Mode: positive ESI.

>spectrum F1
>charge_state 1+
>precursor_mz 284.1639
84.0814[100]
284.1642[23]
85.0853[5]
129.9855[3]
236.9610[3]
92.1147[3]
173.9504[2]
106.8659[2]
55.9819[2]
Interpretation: Ion C16H23NNaO2+, likely [M+Na]+ of C16H23NO2; structure open. Another ion of the same compound would help confirm this. Estimated probability 0.80. RT 0.5 min.
Annotated peaks: 284.1642 = C16H23NNaO2+ (precursor) | 84.0814 = C5H10N+

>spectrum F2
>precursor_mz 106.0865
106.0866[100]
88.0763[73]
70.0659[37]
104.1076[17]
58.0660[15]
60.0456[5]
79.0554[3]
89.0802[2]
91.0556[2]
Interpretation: Likely Diethanolamine, OCCNCCO (C4H11NO2, [M+H]+). Likely class: Organonitrogen compounds. Estimated probability 0.89. RT 0.8 min.
Possible structures for C4H11NO2 [M+H]+ (probability): Diethanolamine, OCCNCCO, p=0.89 | none of these, p=0.11
Annotated peaks: 106.0866 = C4H12NO2+ (precursor) | 88.0763 = C4H10NO+ (H2O lost) | 70.0659 = C4H8N+ (2 H2O lost) | 60.0456 = C2H6NO+ (C2H6O lost) | 58.0660 = C3H8N+ (CH4O2 lost)

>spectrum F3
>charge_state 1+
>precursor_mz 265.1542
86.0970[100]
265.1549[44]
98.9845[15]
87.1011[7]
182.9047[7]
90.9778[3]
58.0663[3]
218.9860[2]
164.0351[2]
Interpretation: Tentatively Propacetamol, CCN(CC)CC(=O)Oc1ccc(NC(C)=O)cc1 (C14H20N2O3, [M+H]+). Estimated probability 0.57. RT 0.9 min.
Possible structures for C14H20N2O3 [M+H]+ (probability): Propacetamol, CCN(CC)CC(=O)Oc1ccc(NC(C)=O)cc1, p=0.57 | none of these, p=0.43
Annotated peaks: 265.1549 = C14H21N2O3+ (precursor) | 86.0970 = C5H12N+

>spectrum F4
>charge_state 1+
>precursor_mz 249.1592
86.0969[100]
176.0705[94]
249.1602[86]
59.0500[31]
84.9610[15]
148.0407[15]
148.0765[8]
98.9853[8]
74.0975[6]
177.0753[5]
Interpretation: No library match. Ranked ion formulas (unconfirmed): C14H21N2O2+ (score 0.82, explains 74%). Top candidate: [M+H]+ of C14H20N2O2. If C14H21N2O2+: fragments: 176.0705 C10H10NO2+, 148.0765 C9H10NO+, 148.0407 C8H6NO2+, 86.0969 C5H12N+, 74.0975 C4H12N+, 59.0500 C3H7O+. RT 1.2 min.

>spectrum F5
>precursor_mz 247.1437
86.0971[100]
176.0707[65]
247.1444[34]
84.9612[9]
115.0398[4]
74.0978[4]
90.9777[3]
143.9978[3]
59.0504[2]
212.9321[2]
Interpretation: Best ion formula, uncertain: C14H19N2O2+. Estimated probability 0.72. RT 1.4 min.
Annotated peaks: 247.1444 = C14H19N2O2+ (precursor) | 176.0707 = C10H10NO2+ (C4H9N lost) | 86.0971 = C5H12N+

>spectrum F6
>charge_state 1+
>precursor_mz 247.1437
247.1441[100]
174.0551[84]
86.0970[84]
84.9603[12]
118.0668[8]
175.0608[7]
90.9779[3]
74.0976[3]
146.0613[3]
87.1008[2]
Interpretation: Best ion formula, uncertain: C14H19N2O2+. Estimated probability 0.57. RT 2.0 min.
Annotated peaks: 247.1441 = C14H19N2O2+ (precursor) | 174.0551 = C10H8NO2+ (C4H11N lost) | 118.0668 = C8H8N+ | 86.0970 = C5H12N+

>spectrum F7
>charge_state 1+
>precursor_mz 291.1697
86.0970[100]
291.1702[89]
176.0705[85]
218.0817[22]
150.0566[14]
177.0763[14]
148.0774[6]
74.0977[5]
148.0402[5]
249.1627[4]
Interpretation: Best ion formula, uncertain: C16H23N2O3+. Likely class: Indoles and derivatives. Estimated probability 0.69. RT 2.2 min.
Annotated peaks: 291.1702 = C16H23N2O3+ (precursor) | 218.0817 = C12H12NO3+ (C4H11N lost) | 176.0705 = C10H10NO2+ | 150.0566 = C8H8NO2+ | 148.0774 = C9H10NO+ | 148.0402 = C8H6NO2+ | 86.0970 = C5H12N+ | 74.0977 = C4H12N+

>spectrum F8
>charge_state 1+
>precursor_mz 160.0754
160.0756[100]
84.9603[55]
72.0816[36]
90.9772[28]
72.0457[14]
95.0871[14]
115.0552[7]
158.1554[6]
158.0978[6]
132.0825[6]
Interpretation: Best ion formula, uncertain: C10H10NO+. Possibly formed in the source. RT 2.3 min.

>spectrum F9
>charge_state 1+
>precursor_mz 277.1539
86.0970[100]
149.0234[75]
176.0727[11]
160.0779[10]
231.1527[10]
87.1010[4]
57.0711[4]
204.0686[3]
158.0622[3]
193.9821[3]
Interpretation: Ion C15H21N2O3+, likely [M+H]+ of C15H20N2O3; structure open. Estimated probability 0.77. RT 2.3 min.
Possible structures for C15H20N2O3 [M+H]+ (probability): CCCCNC(Cc1c[nH]c2ccc(O)cc12)C(=O)O, p=0.15 | none of these, p=0.85
Annotated peaks: 176.0727 = C10H10NO2+ | 149.0234 = C8H5O3+ | 86.0970 = C5H12N+ | 57.0711 = C4H9+

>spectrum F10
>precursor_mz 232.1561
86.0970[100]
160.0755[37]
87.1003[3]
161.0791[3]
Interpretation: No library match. No confident formula. Low-mass fragments fit 86.0970 C5H12N+. RT 2.3 min.

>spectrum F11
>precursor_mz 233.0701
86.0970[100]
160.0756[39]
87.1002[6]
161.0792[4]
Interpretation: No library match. Ranked ion formulas (unconfirmed): C10H14KN2O2+ (score 0.18, explains 80%). Low-mass fragments fit 86.0970 C5H12N+. RT 2.3 min.

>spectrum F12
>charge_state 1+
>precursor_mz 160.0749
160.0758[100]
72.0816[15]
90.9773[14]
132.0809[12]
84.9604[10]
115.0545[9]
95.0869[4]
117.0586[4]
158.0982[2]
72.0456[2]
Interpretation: Best ion formula, uncertain: C10H10NO+. Possibly formed in the source. RT 3.8 min.

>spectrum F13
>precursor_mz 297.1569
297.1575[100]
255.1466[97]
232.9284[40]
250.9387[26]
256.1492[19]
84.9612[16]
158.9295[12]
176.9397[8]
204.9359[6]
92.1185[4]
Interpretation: Composition C16H22N2NaO2+; not identified further. Another ion of the same compound would help confirm this. RT 3.8 min.

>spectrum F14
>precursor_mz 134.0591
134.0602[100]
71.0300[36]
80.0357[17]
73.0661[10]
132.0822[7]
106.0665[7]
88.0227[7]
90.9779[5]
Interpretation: Best ion formula, uncertain: C8H8NO+. RT 3.8 min.

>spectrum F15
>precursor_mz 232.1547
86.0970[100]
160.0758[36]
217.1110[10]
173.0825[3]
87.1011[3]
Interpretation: Best ion formula, uncertain: C11H22NO4+. This spectrum alone may not be enough to confirm it. Estimated probability 0.69. RT 3.8 min.
Annotated peaks: 86.0970 = C5H12N+

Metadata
Source given for the study: Law enforcement seizures, Powder
Preparation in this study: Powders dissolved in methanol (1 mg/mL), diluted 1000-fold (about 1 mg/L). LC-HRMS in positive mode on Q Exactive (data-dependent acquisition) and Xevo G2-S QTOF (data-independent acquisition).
Extract: methanol
Material: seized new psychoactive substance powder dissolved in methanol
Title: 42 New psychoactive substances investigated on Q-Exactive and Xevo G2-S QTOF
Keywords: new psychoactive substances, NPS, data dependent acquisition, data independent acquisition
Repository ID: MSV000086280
